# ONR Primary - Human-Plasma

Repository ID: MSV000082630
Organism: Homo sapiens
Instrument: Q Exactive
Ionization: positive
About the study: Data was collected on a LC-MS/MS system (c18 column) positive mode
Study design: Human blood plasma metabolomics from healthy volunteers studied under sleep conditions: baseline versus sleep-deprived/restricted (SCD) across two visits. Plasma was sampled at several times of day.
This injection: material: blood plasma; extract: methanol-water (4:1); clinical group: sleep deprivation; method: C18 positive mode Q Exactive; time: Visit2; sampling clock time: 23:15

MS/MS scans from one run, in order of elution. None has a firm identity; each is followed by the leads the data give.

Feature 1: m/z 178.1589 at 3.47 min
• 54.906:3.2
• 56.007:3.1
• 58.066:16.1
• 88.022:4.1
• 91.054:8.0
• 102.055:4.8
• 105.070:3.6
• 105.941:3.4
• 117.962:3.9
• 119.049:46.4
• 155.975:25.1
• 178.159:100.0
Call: Best ion formula, uncertain: C12H20N+.

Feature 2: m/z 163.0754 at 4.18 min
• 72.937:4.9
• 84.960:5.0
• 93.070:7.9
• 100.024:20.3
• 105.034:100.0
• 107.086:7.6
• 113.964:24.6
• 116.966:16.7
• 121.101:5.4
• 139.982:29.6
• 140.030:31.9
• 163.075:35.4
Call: The ion is C10H11O2+.

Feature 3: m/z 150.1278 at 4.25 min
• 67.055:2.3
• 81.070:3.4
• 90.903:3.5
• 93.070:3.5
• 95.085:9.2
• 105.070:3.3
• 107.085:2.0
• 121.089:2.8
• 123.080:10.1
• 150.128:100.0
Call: The ion is C10H16N+.
Peaks: m/z 150.128 C10H16N+ (precursor) | m/z 121.089 C8H11N+• | m/z 107.085 C8H11+ (loss of C2H5N) | m/z 105.070 C8H9+ (loss of C2H7N) | m/z 95.085 C7H11+ (loss of C3H5N) | m/z 93.070 C7H9+ (loss of C3H7N) | m/z 81.070 C6H9+ (loss of C4H7N) | m/z 67.055 C5H7+ (loss of C5H9N)

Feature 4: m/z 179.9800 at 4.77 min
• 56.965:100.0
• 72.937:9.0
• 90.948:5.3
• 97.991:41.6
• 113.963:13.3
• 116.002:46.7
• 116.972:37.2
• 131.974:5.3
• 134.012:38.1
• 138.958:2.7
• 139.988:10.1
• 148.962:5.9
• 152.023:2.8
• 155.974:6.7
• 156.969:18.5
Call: Reads as inorganic or metal-containing ion.

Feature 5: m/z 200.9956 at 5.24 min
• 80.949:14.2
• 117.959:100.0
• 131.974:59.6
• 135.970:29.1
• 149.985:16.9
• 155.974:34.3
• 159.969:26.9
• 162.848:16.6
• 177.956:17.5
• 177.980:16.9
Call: Reads as inorganic or metal-containing ion.

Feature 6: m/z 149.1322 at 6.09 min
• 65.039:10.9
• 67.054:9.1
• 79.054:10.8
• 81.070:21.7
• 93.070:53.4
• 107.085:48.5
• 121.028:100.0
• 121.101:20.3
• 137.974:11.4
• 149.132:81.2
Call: The ion is C11H17+.
Peaks: m/z 149.132 C11H17+ (precursor) | m/z 121.101 C9H13+ (loss of C2H4) | m/z 107.085 C8H11+ (loss of C3H6) | m/z 93.070 C7H9+ (loss of C4H8) | m/z 81.070 C6H9+ (loss of C5H8) | m/z 79.054 C6H7+ (loss of C5H10) | m/z 67.054 C5H7+ (loss of C6H10) | m/z 65.039 C5H5+ (loss of C6H12)

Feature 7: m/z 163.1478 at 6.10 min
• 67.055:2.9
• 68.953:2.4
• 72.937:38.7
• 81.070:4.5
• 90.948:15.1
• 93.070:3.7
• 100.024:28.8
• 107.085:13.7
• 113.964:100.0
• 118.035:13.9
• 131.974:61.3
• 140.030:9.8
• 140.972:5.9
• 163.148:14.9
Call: Best ion formula, uncertain: C12H19+. Possibly formed in the source. Some main peaks are unassigned, so the spectrum may be mixed.

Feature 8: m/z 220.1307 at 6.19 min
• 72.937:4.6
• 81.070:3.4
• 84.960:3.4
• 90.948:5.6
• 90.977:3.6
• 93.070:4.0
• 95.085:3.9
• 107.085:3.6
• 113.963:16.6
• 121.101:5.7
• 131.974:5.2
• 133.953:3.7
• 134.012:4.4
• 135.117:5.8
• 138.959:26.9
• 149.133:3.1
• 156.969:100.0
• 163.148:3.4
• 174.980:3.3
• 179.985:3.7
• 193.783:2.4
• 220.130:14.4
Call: Fragments with one fitting formula: 135.117 C10H15+, 121.101 C9H13+.

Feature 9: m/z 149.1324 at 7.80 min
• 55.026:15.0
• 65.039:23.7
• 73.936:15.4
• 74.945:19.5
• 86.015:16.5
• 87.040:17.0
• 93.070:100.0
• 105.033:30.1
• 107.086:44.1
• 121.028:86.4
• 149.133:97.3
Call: The ion is C11H17+.
